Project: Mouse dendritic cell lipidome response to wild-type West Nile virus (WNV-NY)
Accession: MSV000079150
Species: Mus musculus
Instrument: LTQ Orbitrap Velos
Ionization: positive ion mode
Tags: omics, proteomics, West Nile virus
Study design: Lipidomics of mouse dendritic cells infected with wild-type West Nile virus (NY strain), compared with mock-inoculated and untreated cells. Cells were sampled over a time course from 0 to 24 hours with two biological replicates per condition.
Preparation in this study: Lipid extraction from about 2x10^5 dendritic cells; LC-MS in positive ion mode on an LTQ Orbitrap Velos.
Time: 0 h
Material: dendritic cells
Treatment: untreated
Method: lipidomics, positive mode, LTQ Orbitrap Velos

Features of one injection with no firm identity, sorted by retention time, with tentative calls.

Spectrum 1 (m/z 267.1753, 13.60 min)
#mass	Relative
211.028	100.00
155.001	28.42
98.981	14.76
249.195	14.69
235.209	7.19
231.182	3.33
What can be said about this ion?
Ion formula probably C12H28O4P+. This scan alone may not settle the call. Some main peaks are unassigned, so the spectrum may be mixed.

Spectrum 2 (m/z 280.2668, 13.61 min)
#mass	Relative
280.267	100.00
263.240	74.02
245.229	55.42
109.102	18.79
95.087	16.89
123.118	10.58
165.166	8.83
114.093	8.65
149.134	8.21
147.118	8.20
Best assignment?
Tentatively the lipid FA 18:2 amide (C18H33NO, [M+H]+).
Annotated peaks: 95.087 = C7H11+ (loss of C11H23NO); 109.102 = C8H13+ (loss of C10H21NO); 114.093 = C6H12NO+ (loss of C12H22); 123.118 = C9H15+ (loss of C9H19NO); 147.118 = C11H15+ (loss of C7H19NO); 149.134 = C11H17+ (loss of C7H17NO); 165.166 = C12H21+ (loss of C6H13NO); 245.229 = C18H29+ (loss of H2O + NH3); 263.240 = C18H31O+ (loss of NH3); 280.267 = C18H34NO+ (precursor)

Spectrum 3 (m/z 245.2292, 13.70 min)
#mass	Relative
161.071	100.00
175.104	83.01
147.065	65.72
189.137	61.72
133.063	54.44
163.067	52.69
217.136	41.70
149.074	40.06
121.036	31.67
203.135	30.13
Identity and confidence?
Ion formula probably C18H29+. This scan alone may not settle the call. Some main peaks are unassigned, so the spectrum may be mixed.

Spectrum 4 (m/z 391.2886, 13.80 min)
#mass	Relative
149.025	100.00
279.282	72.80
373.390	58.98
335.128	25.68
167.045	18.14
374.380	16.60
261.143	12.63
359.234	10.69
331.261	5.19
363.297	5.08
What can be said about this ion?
Ion formula probably C24H39O4+. Some main peaks are unassigned, so the spectrum may be mixed.

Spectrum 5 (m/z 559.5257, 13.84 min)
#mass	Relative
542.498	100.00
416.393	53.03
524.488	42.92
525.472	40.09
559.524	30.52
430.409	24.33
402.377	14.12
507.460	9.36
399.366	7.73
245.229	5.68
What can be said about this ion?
Ion formula probably C36H67N2O2+.
Annotated peaks: 245.229 = C18H29+; 399.366 = C28H47O+ (loss of C8H20N2O); 402.377 = C27H48NO+ (loss of C9H19NO); 416.393 = C28H50NO+ (loss of C8H17NO); 430.409 = C29H52NO+ (loss of C7H15NO); 524.488 = C36H62NO+ (loss of H2O + NH3); 542.498 = C36H64NO2+ (loss of NH3); 559.524 = C36H67N2O2+ (precursor)

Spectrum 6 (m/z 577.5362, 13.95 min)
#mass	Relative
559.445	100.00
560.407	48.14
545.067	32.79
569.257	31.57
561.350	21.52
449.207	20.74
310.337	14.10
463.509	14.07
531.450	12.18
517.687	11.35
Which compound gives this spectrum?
Ion formula probably C36H69N2O3+. This ion alone may not settle the call. Some main peaks are unassigned, so the spectrum may be mixed.

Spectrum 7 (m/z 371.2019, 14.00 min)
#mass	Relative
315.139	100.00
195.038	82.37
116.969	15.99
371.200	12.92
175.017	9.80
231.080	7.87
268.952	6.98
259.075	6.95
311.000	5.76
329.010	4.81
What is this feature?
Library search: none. Ranked ion formulas (unconfirmed): C19H32O5P+, score 0.13. Mass differences fit C4H8 to 315.139.

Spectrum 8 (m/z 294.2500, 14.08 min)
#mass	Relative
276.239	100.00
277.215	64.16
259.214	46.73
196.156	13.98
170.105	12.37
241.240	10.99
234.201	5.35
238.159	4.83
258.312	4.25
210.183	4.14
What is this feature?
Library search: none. Formula: undetermined. Mass differences fit H2O to 276.239, H2O + NH3 to 259.214.

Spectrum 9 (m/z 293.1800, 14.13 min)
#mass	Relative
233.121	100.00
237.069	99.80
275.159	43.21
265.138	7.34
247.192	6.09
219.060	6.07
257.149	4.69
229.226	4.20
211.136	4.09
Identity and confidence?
Ion formula probably C17H25O4+. This scan alone may not settle the call. Some main peaks are unassigned, so the spectrum may be mixed.

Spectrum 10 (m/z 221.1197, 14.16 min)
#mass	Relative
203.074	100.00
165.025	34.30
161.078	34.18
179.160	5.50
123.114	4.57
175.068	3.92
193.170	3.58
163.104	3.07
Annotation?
Ion formula probably C13H17O3+. This ion alone may not settle the call. Some main peaks are unassigned, so the spectrum may be mixed.

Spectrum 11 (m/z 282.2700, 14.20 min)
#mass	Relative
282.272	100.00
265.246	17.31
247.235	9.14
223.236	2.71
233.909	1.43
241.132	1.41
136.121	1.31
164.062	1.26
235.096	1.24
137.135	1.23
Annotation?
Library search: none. Formula: undetermined. Mass differences fit NH3 to 265.246.

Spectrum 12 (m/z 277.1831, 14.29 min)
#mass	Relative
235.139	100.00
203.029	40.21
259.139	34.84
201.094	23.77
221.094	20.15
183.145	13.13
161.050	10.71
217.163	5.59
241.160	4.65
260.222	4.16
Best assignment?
Ion formula probably C17H25O3+. This scan alone may not settle the call. Some main peaks are unassigned, so the spectrum may be mixed.

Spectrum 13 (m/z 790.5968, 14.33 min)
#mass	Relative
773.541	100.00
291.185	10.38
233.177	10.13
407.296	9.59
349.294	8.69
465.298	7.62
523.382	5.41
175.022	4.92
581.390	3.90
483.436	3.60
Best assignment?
Ion formula C39H84NO14+; adduct and structure open. This scan alone may not settle the call. Some main peaks are unassigned, so the spectrum may be mixed.

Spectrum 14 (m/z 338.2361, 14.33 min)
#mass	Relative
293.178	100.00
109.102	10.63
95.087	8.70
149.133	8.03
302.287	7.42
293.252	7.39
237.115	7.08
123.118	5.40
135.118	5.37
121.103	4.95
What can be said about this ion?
Ion formula probably C19H32NO4+.
Annotated peaks: 95.087 = C7H11+; 109.102 = C8H13+; 121.103 = C9H13+; 123.118 = C9H15+; 135.118 = C10H15+; 149.133 = C11H17+ (loss of C8H15NO4); 237.115 = C13H17O4+ (loss of C6H15N); 293.178 = C17H25O4+ (loss of C2H7N)

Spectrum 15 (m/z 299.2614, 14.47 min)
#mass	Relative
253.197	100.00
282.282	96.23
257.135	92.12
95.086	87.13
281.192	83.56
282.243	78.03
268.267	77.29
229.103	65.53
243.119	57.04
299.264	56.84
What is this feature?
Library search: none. Formula: undetermined. By mass alone: 95.086 C7H11+.

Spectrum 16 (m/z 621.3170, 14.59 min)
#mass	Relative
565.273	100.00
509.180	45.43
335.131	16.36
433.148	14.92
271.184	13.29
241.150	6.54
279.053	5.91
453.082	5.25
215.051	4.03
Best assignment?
Ion formula C33H51O7P2+; adduct and structure open. This scan alone may not settle the call. Some main peaks are unassigned, so the spectrum may be mixed.

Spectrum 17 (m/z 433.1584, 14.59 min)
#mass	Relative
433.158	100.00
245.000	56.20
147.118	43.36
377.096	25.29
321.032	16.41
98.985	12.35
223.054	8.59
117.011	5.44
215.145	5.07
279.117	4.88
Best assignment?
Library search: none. Formula: undetermined. Mass differences fit C4H8 to 377.096. By mass alone: 147.118 C11H15+.

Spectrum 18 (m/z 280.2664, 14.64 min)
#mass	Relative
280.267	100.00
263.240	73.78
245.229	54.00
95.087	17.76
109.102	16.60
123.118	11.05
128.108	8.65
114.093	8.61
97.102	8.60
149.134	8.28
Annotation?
Likely the lipid FA 18:2 amide (C18H33NO, [M+H]+).
Annotated peaks: 95.087 = C7H11+ (loss of C11H23NO); 97.102 = C7H13+ (loss of C11H21NO); 109.102 = C8H13+ (loss of C10H21NO); 114.093 = C6H12NO+ (loss of C12H22); 123.118 = C9H15+ (loss of C9H19NO); 128.108 = C7H14NO+ (loss of C11H20); 149.134 = C11H17+ (loss of C7H17NO); 245.229 = C18H29+ (loss of H2O + NH3); 263.240 = C18H31O+ (loss of NH3); 280.267 = C18H34NO+ (precursor)

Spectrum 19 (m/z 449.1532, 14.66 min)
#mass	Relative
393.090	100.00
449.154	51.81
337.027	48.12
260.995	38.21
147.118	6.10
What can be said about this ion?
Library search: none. Ranked ion formulas (unconfirmed): C20H25N4O6S+, score 0.17. Mass differences fit C4H8 to 393.090. By mass alone: 147.118 C11H15+.

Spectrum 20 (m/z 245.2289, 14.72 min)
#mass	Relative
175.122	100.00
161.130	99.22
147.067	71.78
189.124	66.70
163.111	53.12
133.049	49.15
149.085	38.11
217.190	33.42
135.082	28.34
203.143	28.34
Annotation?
Ion formula probably C18H29+. This scan alone may not settle the call. Some main peaks are unassigned, so the spectrum may be mixed.

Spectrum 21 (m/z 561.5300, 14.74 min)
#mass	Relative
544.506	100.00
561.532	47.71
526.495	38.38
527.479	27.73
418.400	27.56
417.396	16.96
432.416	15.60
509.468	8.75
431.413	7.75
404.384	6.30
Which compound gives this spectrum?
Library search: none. Formula: undetermined. Mass differences fit NH3 to 544.506, H2O + NH3 to 526.495.

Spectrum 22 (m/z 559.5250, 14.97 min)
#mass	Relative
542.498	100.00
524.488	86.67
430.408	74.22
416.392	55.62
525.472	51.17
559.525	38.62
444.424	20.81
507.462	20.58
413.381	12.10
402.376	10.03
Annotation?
Ion formula probably C36H67N2O2+.
Annotated peaks: 402.376 = C27H48NO+ (loss of C9H19NO); 413.381 = C29H49O+ (loss of C7H18N2O); 416.392 = C28H50NO+ (loss of C8H17NO); 430.408 = C29H52NO+ (loss of C7H15NO); 444.424 = C30H54NO+ (loss of C6H13NO); 524.488 = C36H62NO+ (loss of H2O + NH3); 542.498 = C36H64NO2+ (loss of NH3); 559.525 = C36H67N2O2+ (precursor)

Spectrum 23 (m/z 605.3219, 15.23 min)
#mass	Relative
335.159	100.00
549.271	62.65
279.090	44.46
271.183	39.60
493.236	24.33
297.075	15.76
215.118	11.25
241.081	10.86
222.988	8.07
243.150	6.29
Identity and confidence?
[M+H]+ of C33H50O6P2, probably Bis (2,4-di-tert-butylphenyl) pentaerythritol diphosphite, CC(C)(C)c1ccc(OP2OCC3(CO2)COP(Oc2ccc(C(C)(C)C)cc2C(C)(C)C)OC3)c(C(C)(C)C)c1. This scan alone may not settle the call.
Ranked candidates for C33H50O6P2 [M+H]+: 0.73 Bis (2,4-di-tert-butylphenyl) pentaerythritol diphosphite, CC(C)(C)c1ccc(OP2OCC3(CO2)COP(Oc2ccc(C(C)(C)C)cc2C(C)(C)C)OC3)c(C(C)(C)C)c1; 0.27 other
Annotated peaks: 493.236 = C26H39O5P2+ (loss of C7H12O)

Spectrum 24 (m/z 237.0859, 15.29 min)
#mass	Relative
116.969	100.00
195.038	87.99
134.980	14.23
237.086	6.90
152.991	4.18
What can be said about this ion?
Likely calcium adduct ion: CaC8H21O3S+.

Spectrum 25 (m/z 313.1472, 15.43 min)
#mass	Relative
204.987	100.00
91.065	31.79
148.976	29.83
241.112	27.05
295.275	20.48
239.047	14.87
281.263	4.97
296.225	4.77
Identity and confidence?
Ion formula probably C19H21O4+. This scan alone may not settle the call. Some main peaks are unassigned, so the spectrum may be mixed.

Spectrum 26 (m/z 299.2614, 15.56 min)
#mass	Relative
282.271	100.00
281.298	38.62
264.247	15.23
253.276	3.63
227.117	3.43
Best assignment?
Ion formula probably C18H35O3+. This scan alone may not settle the call. Some main peaks are unassigned, so the spectrum may be mixed.

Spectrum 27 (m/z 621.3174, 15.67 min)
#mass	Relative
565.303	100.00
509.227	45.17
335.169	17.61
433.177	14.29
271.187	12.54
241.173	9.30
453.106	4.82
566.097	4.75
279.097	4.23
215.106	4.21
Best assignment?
Ion formula C33H51O7P2+; adduct and structure open. This scan alone may not settle the call.

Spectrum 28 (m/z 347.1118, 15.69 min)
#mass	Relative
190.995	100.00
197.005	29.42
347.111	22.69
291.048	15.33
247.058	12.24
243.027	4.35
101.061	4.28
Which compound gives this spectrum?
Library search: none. Ranked ion formulas (unconfirmed): C13H19N2O9+, score 0.69. Top candidate: [M+H]+ of C13H18N2O9. If C13H19N2O9+: fragments: 291.048 C9H11N2O9+, 247.058 C8H11N2O7+, 243.027 C8H7N2O7+, 197.005 C3H5N2O8+, 190.995 C4H3N2O7+, 101.061 C5H9O2+. Mass differences fit C4H8 to 291.048.

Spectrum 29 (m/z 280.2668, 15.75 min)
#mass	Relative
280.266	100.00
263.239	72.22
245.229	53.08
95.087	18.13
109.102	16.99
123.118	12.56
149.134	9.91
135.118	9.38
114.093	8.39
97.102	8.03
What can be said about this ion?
Tentatively the lipid FA 18:2 amide (C18H33NO, [M+H]+).
Annotated peaks: 95.087 = C7H11+ (loss of C11H23NO); 97.102 = C7H13+ (loss of C11H21NO); 109.102 = C8H13+ (loss of C10H21NO); 114.093 = C6H12NO+ (loss of C12H22); 123.118 = C9H15+ (loss of C9H19NO); 135.118 = C10H15+ (loss of C8H19NO); 149.134 = C11H17+ (loss of C7H17NO); 245.229 = C18H29+ (loss of H2O + NH3); 263.239 = C18H31O+ (loss of NH3); 280.266 = C18H34NO+ (precursor)

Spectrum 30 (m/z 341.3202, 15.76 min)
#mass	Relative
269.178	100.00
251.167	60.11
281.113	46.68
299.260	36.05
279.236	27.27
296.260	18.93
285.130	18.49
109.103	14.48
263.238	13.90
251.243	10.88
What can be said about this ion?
Ion formula probably C20H41N2O2+. This scan alone may not settle the call.
